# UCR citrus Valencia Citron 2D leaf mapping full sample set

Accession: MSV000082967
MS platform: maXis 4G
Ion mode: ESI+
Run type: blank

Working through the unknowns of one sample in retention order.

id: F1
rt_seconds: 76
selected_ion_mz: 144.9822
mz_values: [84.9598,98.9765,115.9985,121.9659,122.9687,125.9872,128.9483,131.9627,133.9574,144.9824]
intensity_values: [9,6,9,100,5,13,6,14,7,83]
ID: Ion formula probably C5H2N2NaS+. A better scan would help confirm this. Much of the strong signal is not assigned to this ion.

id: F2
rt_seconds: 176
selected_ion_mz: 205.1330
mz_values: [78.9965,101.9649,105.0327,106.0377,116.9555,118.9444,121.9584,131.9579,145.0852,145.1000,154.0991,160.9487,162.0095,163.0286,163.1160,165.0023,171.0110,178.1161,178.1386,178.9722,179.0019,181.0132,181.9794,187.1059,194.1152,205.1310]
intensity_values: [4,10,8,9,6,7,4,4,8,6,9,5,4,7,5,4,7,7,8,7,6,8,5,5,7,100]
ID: Ion formula probably C10H18N2NaO+. A better scan would help confirm this.

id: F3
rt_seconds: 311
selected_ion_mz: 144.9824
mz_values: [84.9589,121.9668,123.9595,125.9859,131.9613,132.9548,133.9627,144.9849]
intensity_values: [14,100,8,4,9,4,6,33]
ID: Likely inorganic or metal-containing ion. (p = 0.80)

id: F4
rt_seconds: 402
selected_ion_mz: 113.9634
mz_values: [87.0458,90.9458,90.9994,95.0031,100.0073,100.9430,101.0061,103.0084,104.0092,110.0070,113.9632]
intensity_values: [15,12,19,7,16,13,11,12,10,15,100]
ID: Likely inorganic or metal-containing ion. A better scan would help confirm this. (p = 0.65)

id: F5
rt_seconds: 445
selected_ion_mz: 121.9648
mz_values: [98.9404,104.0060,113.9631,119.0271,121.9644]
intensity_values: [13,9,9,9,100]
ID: Likely inorganic or metal-containing ion. A better scan would help confirm this. (p = 0.64)

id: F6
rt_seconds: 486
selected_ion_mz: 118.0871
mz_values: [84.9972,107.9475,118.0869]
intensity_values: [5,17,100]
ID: Ion formula probably C5H12NO2+. A better scan would help confirm this.

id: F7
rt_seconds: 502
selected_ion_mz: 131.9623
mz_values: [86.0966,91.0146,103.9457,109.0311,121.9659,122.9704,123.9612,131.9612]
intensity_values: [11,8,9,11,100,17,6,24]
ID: Likely inorganic or metal-containing ion. (p = 0.80)

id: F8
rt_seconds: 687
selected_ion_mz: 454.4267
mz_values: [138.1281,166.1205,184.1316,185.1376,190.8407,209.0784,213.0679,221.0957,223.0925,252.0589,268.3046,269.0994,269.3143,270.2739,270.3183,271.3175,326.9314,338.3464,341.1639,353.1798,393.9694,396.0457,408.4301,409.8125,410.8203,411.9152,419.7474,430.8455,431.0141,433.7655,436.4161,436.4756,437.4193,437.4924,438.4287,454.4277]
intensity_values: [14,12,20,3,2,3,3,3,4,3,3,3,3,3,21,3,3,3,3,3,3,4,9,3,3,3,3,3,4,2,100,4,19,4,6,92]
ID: Neutral losses: H2O to 436.4161. Tentatively 10-(octadecylamino)-10-oxodecanoic acid, CCCCCCCCCCCCCCCCCCNC(=O)CCCCCCCCC(=O)O or a related isomer (C28H55NO3, [M+H]+). (p = 0.63).
Candidates for C28H55NO3 [M+H]+, with the chance of each: 10-(octadecylamino)-10-oxodecanoic acid, CCCCCCCCCCCCCCCCCCNC(=O)CCCCCCCCC(=O)O 63% | not listed 37%

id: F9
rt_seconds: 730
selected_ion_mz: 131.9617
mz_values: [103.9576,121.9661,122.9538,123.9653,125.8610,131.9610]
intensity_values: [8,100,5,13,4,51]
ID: Likely inorganic or metal-containing ion. A better scan would help confirm this. (p = 0.76)

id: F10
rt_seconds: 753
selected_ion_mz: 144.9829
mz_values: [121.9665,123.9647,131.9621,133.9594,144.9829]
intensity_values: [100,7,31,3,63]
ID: Ion formula probably C5H2N2NaS+. A better scan would help confirm this. Much of the strong signal is not assigned to this ion.

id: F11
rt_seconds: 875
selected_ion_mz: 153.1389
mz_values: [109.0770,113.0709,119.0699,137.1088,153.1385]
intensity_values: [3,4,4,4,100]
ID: Ion formula C9H17N2+; adduct and structure open. A better scan would help confirm this.

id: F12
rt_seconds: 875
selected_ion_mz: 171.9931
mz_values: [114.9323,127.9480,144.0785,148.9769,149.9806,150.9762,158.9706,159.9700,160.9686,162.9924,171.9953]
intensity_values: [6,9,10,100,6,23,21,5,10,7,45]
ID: Likely inorganic or metal-containing ion. (p = 0.80)

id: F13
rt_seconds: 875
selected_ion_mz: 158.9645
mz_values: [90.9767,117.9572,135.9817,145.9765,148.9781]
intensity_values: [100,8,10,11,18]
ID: Likely inorganic or metal-containing ion. (p = 0.80)

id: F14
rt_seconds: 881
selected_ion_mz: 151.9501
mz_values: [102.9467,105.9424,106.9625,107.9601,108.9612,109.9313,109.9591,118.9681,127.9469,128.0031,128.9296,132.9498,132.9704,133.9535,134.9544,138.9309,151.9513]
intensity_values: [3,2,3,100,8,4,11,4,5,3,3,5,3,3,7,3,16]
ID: Likely inorganic or metal-containing ion. (p = 0.80)

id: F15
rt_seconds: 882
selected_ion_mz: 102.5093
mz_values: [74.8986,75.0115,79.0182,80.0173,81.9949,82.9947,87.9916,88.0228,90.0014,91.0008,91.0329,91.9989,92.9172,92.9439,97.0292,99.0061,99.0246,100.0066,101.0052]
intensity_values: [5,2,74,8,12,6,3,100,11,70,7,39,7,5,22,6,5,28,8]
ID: No confident formula. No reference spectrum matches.

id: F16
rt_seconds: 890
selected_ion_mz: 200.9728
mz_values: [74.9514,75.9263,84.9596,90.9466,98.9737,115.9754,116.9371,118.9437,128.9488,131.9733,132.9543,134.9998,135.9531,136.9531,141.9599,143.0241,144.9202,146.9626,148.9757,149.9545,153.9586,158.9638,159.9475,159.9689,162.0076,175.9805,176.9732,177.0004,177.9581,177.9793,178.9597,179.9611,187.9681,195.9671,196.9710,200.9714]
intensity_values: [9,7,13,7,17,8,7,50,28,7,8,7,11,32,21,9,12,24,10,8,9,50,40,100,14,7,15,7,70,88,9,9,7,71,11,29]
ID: Likely inorganic or metal-containing ion. (p = 0.80)
